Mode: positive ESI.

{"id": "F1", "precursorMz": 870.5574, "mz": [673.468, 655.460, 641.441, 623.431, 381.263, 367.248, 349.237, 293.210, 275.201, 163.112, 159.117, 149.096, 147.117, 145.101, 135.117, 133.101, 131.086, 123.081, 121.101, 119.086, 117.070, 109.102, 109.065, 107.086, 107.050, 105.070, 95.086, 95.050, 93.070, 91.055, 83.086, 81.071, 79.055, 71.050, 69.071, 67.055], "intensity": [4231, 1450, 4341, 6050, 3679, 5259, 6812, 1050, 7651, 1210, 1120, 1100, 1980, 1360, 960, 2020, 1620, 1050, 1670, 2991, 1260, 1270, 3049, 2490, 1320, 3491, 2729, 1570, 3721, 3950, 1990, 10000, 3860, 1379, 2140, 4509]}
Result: By mass alone: 105.070 C8H9+, 93.070 C7H9+, 91.055 C7H7+. Often a marker: 91.055 (benzyl or tropylium); isomers are possible. Formula: undetermined. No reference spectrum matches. Collision energy 27.5.

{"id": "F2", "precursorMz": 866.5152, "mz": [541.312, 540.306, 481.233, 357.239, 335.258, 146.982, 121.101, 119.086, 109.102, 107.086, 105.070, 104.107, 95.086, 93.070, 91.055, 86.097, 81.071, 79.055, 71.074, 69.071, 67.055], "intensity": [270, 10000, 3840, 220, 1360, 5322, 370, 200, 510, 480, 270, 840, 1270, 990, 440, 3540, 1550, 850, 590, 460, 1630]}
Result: By mass alone: 95.086 C7H11+, 93.070 C7H9+, 86.097 C5H12N+. Formula: undetermined. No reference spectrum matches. Collision energy 27.5.

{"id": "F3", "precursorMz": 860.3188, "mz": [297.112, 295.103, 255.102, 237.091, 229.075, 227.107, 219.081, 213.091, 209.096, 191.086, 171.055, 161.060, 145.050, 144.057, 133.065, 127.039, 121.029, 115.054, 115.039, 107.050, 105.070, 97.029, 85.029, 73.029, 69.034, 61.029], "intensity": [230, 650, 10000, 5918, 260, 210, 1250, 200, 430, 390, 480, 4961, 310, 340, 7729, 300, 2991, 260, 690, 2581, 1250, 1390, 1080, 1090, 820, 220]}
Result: Best ion formula, uncertain: C38H54NO21+. (p = 0.59). Collision energy 27.5.

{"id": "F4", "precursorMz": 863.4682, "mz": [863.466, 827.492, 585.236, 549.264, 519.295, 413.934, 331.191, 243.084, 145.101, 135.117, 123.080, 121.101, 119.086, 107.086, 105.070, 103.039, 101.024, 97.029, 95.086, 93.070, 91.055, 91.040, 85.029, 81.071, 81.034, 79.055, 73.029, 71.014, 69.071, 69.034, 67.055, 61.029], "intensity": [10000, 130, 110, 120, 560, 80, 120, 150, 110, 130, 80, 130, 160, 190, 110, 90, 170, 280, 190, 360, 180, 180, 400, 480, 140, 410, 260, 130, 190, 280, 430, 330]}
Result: Precursor loses HCl to 827.492. By mass alone: 97.029 C5H5O2+, 93.070 C7H9+, 91.055 C7H7+. Often a marker: 91.055 (benzyl or tropylium); isomers are possible. Formula: undetermined. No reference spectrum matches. Collision energy 27.5.

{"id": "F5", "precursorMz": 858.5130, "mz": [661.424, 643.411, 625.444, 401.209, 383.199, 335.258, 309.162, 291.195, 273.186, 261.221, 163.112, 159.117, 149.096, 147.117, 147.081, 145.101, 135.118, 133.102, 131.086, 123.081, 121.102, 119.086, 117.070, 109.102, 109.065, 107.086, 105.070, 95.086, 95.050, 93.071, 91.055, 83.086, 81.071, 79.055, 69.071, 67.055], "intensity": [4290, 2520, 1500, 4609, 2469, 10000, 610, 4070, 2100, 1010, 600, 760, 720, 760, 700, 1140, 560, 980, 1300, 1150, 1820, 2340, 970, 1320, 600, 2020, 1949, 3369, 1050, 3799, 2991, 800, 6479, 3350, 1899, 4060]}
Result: By mass alone: 119.086 C9H11+, 95.086 C7H11+, 93.071 C7H9+. Formula: undetermined. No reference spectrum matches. Collision energy 27.5.

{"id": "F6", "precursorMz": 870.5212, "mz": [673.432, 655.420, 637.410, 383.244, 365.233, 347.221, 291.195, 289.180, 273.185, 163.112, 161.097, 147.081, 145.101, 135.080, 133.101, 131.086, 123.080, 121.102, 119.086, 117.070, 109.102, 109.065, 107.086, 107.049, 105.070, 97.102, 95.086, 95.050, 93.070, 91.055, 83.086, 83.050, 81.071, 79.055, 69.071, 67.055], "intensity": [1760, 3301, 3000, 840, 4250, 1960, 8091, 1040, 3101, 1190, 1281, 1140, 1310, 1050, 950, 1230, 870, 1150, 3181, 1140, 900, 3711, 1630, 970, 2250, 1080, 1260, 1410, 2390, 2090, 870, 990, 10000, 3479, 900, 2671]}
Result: By mass alone: 119.086 C9H11+, 109.065 C7H9O+, 93.070 C7H9+. Formula: undetermined. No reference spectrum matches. Collision energy 27.5.

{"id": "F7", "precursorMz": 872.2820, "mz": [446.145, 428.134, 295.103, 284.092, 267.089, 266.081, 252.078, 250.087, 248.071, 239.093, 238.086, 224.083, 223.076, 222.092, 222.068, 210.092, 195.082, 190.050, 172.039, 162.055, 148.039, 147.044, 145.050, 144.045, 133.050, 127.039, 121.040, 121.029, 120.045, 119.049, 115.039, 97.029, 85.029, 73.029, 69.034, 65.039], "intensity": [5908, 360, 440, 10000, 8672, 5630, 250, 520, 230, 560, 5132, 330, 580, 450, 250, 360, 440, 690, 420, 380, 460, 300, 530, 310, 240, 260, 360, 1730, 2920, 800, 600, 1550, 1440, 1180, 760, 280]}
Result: Best ion formula, uncertain: C38H50NO22+. (p = 0.81). Collision energy 27.5.

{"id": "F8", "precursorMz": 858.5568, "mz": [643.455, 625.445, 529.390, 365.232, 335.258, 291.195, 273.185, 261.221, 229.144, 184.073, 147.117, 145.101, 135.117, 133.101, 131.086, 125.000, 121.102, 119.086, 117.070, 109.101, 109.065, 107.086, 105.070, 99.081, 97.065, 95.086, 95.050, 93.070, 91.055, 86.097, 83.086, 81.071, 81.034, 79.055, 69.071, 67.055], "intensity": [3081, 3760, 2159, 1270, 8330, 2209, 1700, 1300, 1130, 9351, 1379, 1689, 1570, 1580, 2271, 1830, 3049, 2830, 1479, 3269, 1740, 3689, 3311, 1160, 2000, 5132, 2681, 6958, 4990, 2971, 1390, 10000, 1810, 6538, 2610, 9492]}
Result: By mass alone: 95.086 C7H11+, 93.070 C7H9+, 91.055 C7H7+. Often a marker: 91.055 (benzyl or tropylium); isomers are possible. Formula: undetermined. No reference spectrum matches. Collision energy 27.5.

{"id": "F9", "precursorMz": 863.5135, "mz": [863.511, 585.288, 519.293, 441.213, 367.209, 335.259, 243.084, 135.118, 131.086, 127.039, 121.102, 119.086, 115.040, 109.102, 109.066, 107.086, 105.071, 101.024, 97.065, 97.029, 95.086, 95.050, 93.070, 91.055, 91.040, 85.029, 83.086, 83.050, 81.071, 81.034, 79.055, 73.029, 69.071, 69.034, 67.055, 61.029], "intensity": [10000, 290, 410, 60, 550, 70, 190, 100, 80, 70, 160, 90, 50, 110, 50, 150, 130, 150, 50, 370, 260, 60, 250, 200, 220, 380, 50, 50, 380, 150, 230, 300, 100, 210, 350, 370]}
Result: By mass alone: 97.029 C5H5O2+, 95.086 C7H11+, 93.070 C7H9+. Formula: undetermined. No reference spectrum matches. Collision energy 27.5.

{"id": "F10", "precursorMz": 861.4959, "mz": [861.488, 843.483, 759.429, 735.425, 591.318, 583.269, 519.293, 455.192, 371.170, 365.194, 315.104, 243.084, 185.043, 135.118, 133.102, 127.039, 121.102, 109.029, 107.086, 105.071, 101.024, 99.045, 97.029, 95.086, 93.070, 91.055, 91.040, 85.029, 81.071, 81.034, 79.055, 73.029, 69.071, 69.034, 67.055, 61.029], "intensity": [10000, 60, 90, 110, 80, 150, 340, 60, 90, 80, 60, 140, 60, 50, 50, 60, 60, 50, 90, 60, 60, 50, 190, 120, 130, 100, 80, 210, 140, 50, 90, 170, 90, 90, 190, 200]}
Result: By mass alone: 97.029 C5H5O2+, 93.070 C7H9+, 85.029 C4H5O2+. Formula: undetermined. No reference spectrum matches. Collision energy 27.5.

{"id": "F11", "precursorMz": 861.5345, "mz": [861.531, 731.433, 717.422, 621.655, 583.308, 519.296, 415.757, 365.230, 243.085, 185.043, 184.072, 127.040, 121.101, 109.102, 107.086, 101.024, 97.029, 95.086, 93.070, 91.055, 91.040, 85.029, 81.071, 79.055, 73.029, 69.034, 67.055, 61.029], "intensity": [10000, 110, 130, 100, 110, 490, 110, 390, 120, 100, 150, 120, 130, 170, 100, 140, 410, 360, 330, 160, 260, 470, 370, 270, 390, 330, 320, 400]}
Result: By mass alone: 97.029 C5H5O2+, 95.086 C7H11+, 93.070 C7H9+. Formula: undetermined. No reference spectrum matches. Collision energy 27.5.

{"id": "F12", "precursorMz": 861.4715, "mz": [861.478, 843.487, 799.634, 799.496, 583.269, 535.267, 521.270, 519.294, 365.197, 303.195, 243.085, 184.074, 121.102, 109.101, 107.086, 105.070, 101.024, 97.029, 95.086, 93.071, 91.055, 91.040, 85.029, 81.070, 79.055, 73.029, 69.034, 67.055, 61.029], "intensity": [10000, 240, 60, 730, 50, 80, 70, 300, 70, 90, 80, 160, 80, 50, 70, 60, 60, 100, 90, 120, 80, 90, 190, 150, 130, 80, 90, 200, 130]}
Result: By mass alone: 97.029 C5H5O2+, 85.029 C4H5O2+, 81.070 C6H9+. Formula: undetermined. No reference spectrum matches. Collision energy 27.5.

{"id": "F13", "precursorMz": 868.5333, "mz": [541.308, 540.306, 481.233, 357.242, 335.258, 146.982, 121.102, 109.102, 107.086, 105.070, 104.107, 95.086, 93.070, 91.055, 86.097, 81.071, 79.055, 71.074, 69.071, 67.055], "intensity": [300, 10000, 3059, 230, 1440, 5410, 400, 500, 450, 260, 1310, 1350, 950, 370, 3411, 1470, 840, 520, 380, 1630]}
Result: By mass alone: 104.107 C5H14NO+, 95.086 C7H11+, 93.070 C7H9+. Formula: undetermined. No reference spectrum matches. Collision energy 27.5.

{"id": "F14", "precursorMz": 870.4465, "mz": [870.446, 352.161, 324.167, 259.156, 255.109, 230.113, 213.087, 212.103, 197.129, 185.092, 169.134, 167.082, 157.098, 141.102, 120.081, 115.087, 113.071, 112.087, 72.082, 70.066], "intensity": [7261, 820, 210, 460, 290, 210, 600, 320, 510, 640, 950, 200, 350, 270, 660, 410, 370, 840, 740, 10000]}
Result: By mass alone: 169.134 C9H17N2O+, 120.081 C8H10N+, 112.087 C5H10N3+. Formula: undetermined. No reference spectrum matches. Collision energy 27.5.

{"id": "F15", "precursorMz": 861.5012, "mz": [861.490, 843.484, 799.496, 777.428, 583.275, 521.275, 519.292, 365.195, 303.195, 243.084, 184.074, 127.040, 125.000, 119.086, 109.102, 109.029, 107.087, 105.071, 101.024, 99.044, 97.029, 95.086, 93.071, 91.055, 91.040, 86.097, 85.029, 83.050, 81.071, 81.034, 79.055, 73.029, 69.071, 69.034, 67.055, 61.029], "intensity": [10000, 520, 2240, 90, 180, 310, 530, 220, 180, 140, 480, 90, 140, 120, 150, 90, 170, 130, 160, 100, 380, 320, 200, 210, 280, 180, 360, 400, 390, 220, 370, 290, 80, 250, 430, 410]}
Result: Best ion formula, uncertain: C47H73O14+. (p = 0.57). Collision energy 27.5.

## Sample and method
Source given for the study: Sagittaria trifolia
Acquired on: Q Exactive
Dataset: Reference metabolome of Sagittaria trifolia, several tissues, redundant spectra removed
